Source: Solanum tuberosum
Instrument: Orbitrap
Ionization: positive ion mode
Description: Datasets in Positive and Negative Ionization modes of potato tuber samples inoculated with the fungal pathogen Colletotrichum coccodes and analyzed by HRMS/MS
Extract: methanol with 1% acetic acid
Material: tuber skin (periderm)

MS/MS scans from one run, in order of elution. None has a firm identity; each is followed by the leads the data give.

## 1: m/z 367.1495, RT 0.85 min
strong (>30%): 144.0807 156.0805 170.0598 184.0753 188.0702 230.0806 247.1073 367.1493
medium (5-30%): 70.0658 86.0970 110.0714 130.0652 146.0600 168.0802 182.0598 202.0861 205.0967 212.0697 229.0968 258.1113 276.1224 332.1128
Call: Losses from the precursor: H2O + NH3 to 332.1128, C6H10O5 to 205.0967. Candidate ion formulas, none certain: C17H23N2O7+, score 0.94. Top candidate: [M+H]+ of C17H22N2O7. Assuming C17H23N2O7+: assigned ions: 332.1128 C17H18NO6+, 276.1224 C15H18NO4+, 247.1073 C13H15N2O3+, 230.0806 C13H12NO3+, 229.0968 C13H13N2O2+, 205.0967 C11H13N2O2+, 202.0861 C12H12NO2+, 188.0702 C11H10NO2+, 184.0753 C12H10NO+, 182.0598 C12H8NO+, 170.0598 C11H8NO+, 168.0802 C12H10N+, 156.0805 C11H10N+, 146.0600 C9H8NO+, 144.0807 C10H10N+, 130.0652 C9H8N+, 86.0970 C5H12N+, 70.0658 C4H8N+. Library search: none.

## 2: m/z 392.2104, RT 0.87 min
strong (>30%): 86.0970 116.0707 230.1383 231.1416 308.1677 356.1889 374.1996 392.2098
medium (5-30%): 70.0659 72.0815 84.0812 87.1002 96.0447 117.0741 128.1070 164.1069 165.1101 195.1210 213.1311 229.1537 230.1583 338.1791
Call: Ion formula probably C17H31N2O8+. What was isolated is the M+1 isotope of that ion.

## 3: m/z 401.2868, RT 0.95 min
strong (>30%): 70.0658 [C4H8N+] 86.0970 [C5H12N+] 401.2864 [C18H37N6O4+ (precursor)]
medium (5-30%): 60.0564 72.0816 [C4H10N+] 74.0606 [C3H8NO+] 84.0448 [C4H6NO+] 112.0871 [C5H10N3+] 120.0656 [C4H10NO3+] 140.0814 [C6H10N3O+] 157.1080 [C6H13N4O+] 175.1191 [C6H15N4O2+] 183.1489 [C10H19N2O+] 215.1385 [C10H19N2O3+] 225.1705 [C11H21N4O+] 229.1542 [C11H21N2O3+] 271.1762 [C12H23N4O3+] 288.2025 [C12H26N5O3+] 384.2592
weak (<5%): 115.0865 [C5H11N2O+] 242.1970 [C11H24N5O+] 270.1914
Call: [M+H]+ of C18H36N6O4; a weak lead is Arg-Ile-Ile, CCC(C)C(NC(=O)C(NC(=O)C(N)CCCN=C(N)N)C(C)CC)C(=O)O or something close to it. Likely class: Polypeptides.
Chance of each structure for C18H36N6O4 [M+H]+: 0.10 Arg-Ile-Ile, CCC(C)C(NC(=O)C(NC(=O)C(N)CCCN=C(N)N)C(C)CC)C(=O)O; 0.05 Arg-Leu-Leu, CC(C)CC(NC(=O)C(CC(C)C)NC(=O)C(N)CCCN=C(N)N)C(=O)O; 0.04 Arg-Leu-Ile, CCC(C)C(NC(=O)C(CC(C)C)NC(=O)C(N)CCCN=C(N)N)C(=O)O; 0.81 other

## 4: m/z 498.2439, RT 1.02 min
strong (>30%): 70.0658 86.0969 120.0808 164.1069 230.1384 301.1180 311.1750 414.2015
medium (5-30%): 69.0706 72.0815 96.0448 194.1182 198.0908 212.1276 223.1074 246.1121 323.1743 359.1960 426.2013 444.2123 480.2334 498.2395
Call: Losses from the precursor: H2O to 480.2334, 3 H2O to 444.2123. Small ions: 164.1069 C10H14NO+, 120.0808 C8H10N+, 96.0448 C5H6NO+, 86.0969 C5H12N+. Often a marker: 120.0808 (phenylalanine immonium), 86.0969 (leucine or isoleucine immonium); isomers are possible. No confident formula. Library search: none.

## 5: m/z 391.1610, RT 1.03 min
strong (>30%): 70.0658 [C4H8N+] 120.0809 [C8H10N+] 133.0606 [C4H9N2O3+] 173.0918 [C7H13N2O3+]
medium (5-30%): 74.0243 [C2H4NO2+] 84.0449 [C4H6NO+] 86.0969 [C5H12N+] 87.0558 [C3H7N2O+] 88.0399 [C3H6NO2+] 141.1022 [C7H13N2O+] 149.0231 [C8H5O3+] 169.0970 [C8H13N2O2+] 191.1172 [C11H15N2O+] 217.1342 [C13H17N2O+] 231.1124 [C13H15N2O2+]
weak (<5%): 116.0707 [C5H10NO2+] 186.0909 [C12H12NO+] 188.0705 [C11H10NO2+] 223.1075 [C11H15N2O3+] 259.1068 320.1600 355.1849
Call: Ion formula probably C18H23N4O6+.

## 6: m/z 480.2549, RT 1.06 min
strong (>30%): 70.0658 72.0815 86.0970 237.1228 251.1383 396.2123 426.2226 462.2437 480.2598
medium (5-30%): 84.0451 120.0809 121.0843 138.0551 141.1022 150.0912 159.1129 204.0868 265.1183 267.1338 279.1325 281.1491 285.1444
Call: Losses from the precursor: H2O to 462.2437, 3 H2O to 426.2226. Small ions: 159.1129 C7H15N2O2+, 150.0912 C9H12NO+, 141.1022 C7H13N2O+, 138.0551 C7H8NO2+, 120.0809 C8H10N+, 86.0970 C5H12N+. Often a marker: 120.0809 (phenylalanine immonium), 86.0970 (leucine or isoleucine immonium); isomers are possible. No confident formula. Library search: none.

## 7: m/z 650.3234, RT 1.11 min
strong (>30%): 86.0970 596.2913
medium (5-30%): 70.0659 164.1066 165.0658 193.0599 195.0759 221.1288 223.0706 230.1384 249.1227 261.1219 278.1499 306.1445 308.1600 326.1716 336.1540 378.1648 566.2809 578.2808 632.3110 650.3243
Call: Losses from the precursor: 3 H2O to 596.2913. Small ions: 86.0970 C5H12N+. Often a marker: 86.0970 (leucine or isoleucine immonium); isomers are possible. No confident formula. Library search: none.

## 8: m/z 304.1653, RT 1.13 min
strong (>30%): 72.0815 [C4H10N+] 132.0807 [C9H10N+] 144.0806 [C10H10N+] 159.0914 [C10H11N2+] 188.0703 [C11H10NO2+] 287.1384 [C16H19N2O3+]
medium (5-30%): 86.0971 [C5H12N+] 116.0709 [C5H10NO2+] 130.0651 [C9H8N+] 170.0599 [C11H8NO+] 205.0968 [C11H13N2O2+] 259.1435 [C15H19N2O2+] 304.1649 [C16H22N3O3+ (precursor)]
weak (<5%): 55.0549 70.0658 84.0452 98.0605 [C5H8NO+] 120.0809 127.0864 146.0594 [C9H8NO+] 160.0748 [C10H10NO+]
Call: Likely tryptophylvaline, CC(C)C(NC(=O)C(N)Cc1c[nH]c2ccccc12)C(=O)O or a close isomer (C16H21N3O3, [M+H]+). Likely class: Carboxylic acids and derivatives.
Chance of each structure for C16H21N3O3 [M+H]+: 0.74 tryptophylvaline, CC(C)C(NC(=O)C(N)Cc1c[nH]c2ccccc12)C(=O)O; 0.26 other

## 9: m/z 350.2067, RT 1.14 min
strong (>30%): 86.0969 [C5H12N+] 120.0808 [C8H10N+] 233.1643 [C14H21N2O+]
medium (5-30%): 70.0658 [C4H8N+] 251.0993 261.1593 [C15H21N2O2+] 350.2060 [C18H28N3O4+ (precursor)]
weak (<5%): 69.0704 72.0813 84.0449 84.0811 203.1389 237.1228 332.1299
Call: [M+H]+ of C18H27N3O4; a weak lead is Phe-Ile-Ala, CCC(C)C(NC(=O)C(N)Cc1ccccc1)C(=O)NC(C)C(=O)O or something close to it.
Chance of each structure for C18H27N3O4 [M+H]+: 0.06 Phe-Ile-Ala, CCC(C)C(NC(=O)C(N)Cc1ccccc1)C(=O)NC(C)C(=O)O; 0.06 Leu-Phe-Ala, CC(C)CC(N)C(=O)NC(Cc1ccccc1)C(=O)NC(C)C(=O)O; 0.04 Ile-Phe-Ala, CCC(C)C(N)C(=O)NC(Cc1ccccc1)C(=O)NC(C)C(=O)O; 0.03 Phe-Ala-Ile, CCC(C)C(NC(=O)C(C)NC(=O)C(N)Cc1ccccc1)C(=O)O; 0.81 other

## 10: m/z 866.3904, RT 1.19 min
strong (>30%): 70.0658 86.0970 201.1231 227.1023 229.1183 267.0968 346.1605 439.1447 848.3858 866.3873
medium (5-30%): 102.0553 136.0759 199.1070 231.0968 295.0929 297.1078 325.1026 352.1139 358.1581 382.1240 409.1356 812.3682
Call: Small ions: 136.0759 C8H10NO+, 102.0553 C4H8NO2+, 86.0970 C5H12N+. Often a marker: 136.0759 (tyrosine immonium), 86.0970 (leucine or isoleucine immonium); isomers are possible. No confident formula. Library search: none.

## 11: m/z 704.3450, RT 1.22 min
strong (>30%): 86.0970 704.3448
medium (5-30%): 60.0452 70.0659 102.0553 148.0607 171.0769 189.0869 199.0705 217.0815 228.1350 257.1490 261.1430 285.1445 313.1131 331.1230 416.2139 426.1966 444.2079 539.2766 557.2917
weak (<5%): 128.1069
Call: Small ions: 171.0769 C7H11N2O3+, 148.0607 C5H10NO4+, 102.0553 C4H8NO2+, 86.0970 C5H12N+. Often a marker: 86.0970 (leucine or isoleucine immonium); isomers are possible. No confident formula. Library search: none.

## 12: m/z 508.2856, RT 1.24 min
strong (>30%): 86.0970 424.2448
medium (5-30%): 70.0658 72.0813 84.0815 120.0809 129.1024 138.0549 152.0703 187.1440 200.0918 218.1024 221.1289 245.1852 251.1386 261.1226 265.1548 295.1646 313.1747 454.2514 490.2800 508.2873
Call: Small ions: 152.0703 C8H10NO2+, 138.0549 C7H8NO2+, 129.1024 C6H13N2O+, 120.0809 C8H10N+, 86.0970 C5H12N+, 72.0813 C4H10N+, 70.0658 C4H8N+. Often a marker: 120.0809 (phenylalanine immonium), 86.0970 (leucine or isoleucine immonium), 70.0658 (proline immonium); isomers are possible. Candidate ion formulas, none certain: C22H42N3O10+, score 0.24. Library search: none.

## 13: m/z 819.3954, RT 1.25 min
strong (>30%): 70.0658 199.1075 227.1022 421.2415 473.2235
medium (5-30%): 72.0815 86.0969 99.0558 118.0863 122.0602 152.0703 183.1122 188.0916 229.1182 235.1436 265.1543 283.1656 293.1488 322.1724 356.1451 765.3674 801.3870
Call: Small ions: 152.0703 C8H10NO2+, 122.0602 C7H8NO+, 118.0863 C5H12NO2+, 99.0558 C4H7N2O+, 86.0969 C5H12N+. No confident formula. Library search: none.

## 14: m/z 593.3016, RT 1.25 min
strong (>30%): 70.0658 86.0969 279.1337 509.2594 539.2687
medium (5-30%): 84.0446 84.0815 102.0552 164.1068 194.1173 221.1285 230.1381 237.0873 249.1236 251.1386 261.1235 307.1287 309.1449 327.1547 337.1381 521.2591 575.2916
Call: Losses from the precursor: H2O to 575.2916. Small ions: 164.1068 C10H14NO+, 102.0552 C4H8NO2+, 86.0969 C5H12N+, 84.0446 C4H6NO+. Often a marker: 86.0969 (leucine or isoleucine immonium); isomers are possible. No confident formula. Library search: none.

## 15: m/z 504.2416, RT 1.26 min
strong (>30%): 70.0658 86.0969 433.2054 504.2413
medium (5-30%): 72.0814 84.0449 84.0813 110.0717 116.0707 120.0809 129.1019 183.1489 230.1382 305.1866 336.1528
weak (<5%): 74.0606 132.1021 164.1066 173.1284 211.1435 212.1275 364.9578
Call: Small ions: 173.1284 C8H17N2O2+, 132.1021 C6H14NO2+, 120.0809 C8H10N+, 116.0707 C5H10NO2+, 110.0717 C5H8N3+, 86.0969 C5H12N+, 84.0813 C5H10N+, 84.0449 C4H6NO+, 74.0606 C3H8NO+, 72.0814 C4H10N+. Often a marker: 110.0717 (histidine immonium), 86.0969 (leucine or isoleucine immonium); isomers are possible. No confident formula. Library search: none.

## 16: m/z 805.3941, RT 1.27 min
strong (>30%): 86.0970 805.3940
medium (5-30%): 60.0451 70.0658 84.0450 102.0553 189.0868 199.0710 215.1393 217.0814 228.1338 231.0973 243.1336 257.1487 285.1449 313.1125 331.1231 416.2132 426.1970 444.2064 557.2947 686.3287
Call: Small ions: 102.0553 C4H8NO2+, 86.0970 C5H12N+, 84.0450 C4H6NO+, 70.0658 C4H8N+. Often a marker: 86.0970 (leucine or isoleucine immonium); isomers are possible. No confident formula. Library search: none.

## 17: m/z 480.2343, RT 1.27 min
strong (>30%): 70.0658 [C4H8N+] 86.0969 [C5H12N+] 96.0448 [C5H6NO+] 164.1067 [C10H14NO+] 188.0703 [C11H10NO2+] 230.1384 [C11H20NO4+] 396.1910 [C22H26N3O4+] 444.2129 [C23H30N3O6+] 462.2209
medium (5-30%): 69.0705 [C5H9+] 84.0813 [C5H10N+] 120.0808 [C8H10N+] 130.0652 [C9H8N+] 144.0802 [C10H10N+] 159.0913 [C10H11N2+] 194.1177 [C11H16NO2+] 196.1330 [C11H18NO2+] 205.0968 [C11H13N2O2+] 212.1275 [C11H18NO3+] 283.1083 318.1804 [C17H24N3O3+] 426.2013 [C23H28N3O5+]
Call: Likely formula C23H33N3O8 ([M+H]+, ion C23H34N3O8+). Likely class: Carboxylic acids and derivatives.
Chance of each structure for C23H33N3O8 [M+H]+: 0.15 CC(C)CC(NCC(=O)C(O)C(O)C(O)CO)C(=O)NC(Cc1c[nH]c2ccccc12)C(=O)O (in silico); 0.04 CCC(C)C(NCC(=O)C(O)C(O)C(O)CO)C(=O)NC(Cc1c[nH]c2ccccc12)C(=O)O (in silico); 0.81 other

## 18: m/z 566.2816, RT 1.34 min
strong (>30%): 86.0970 [C5H12N+] 120.0808 [C8H10N+]
medium (5-30%): 70.0659 [C4H8N+] 72.0814 [C4H10N+] 84.0448 [C4H6NO+] 102.0553 [C4H8NO2+] 120.0666 [C4H10NO3+] 177.1020 [C10H13N2O+] 205.0966 [C11H13N2O2+] 213.0867 [C9H13N2O4+] 215.1388 [C10H19N2O3+] 231.0972 [C9H15N2O5+] 235.1073 [C12H15N2O3+] 243.1333 [C11H19N2O4+] 249.1075 [C9H17N2O6+] 263.1025 [C13H15N2O4+] 318.1811 [C17H24N3O3+] 447.2222 [C19H33N3O9+•] 548.2694 566.2878 [C26H40N5O9+ (precursor)]
weak (<5%): 110.0717 130.0498
Call: Ion formula probably C26H40N5O9+.

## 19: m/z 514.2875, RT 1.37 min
strong (>30%): 70.0658 [C4H8N+] 86.0970 [C5H12N+] 173.0919 [C7H13N2O3+] 215.1387 [C10H19N2O3+]
medium (5-30%): 72.0815 [C4H10N+] 91.9629 110.0712 [C5H8N3+] 201.1240 [C9H17N2O3+]
weak (<5%): 69.0705 84.0449 [C4H6NO+] 84.0814 [C5H10N+] 120.0810 155.0816 [C7H11N2O2+] 159.0757 183.1118 189.9570 227.0645 229.1178 [C10H17N2O4+] 229.1541 [C11H21N2O3+] 286.3341 300.1549 383.1524
Call: Ion formula probably C23H40N5O8+.

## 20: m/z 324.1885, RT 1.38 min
strong (>30%): 211.1046 [C8H16N2NaO3+] 324.1888 [C14H27N3NaO4+ (precursor)]
medium (5-30%): 70.0657 [C4H8N+] 86.0969 [C5H12N+] 154.0839 [C6H13NNaO2+]
weak (<5%): 184.0784
Call: Likely formula C14H27N3O4 ([M+Na]+, ion C14H27N3NaO4+). This ion alone may not settle the call.

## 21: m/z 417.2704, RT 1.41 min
strong (>30%): 86.0970 [C5H12N+]
medium (5-30%): 145.0970 [C6H13N2O2+] 173.0920 [C7H13N2O3+] 189.1230 [C8H17N2O3+] 201.1232 [C9H17N2O3+] 229.1178 [C10H17N2O4+] 245.1855 [C12H25N2O3+] 286.1761 [C13H24N3O4+]
weak (<5%): 69.0706 70.0658 [C4H8N+] 72.0814 [C4H10N+] 74.0607 101.0714 143.1178 157.1337 342.2021 417.2729 [C19H37N4O6+ (precursor)]
Call: Likely formula C19H36N4O6 ([M+H]+, ion C19H37N4O6+).

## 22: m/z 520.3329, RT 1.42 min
strong (>30%): 70.0658 86.0970 89.0603 [C4H9O2+] 133.0859 [C6H13O3+] 503.3044
medium (5-30%): 64.0650 72.0814 87.0446 [C4H7O2+] 91.9692 120.0809 166.1345 177.1122 [C8H17O4+] 190.1842 240.1556 251.7831 263.1007 280.8943 356.0224 469.3717
Call: Ion formula probably C22H50NO12+.
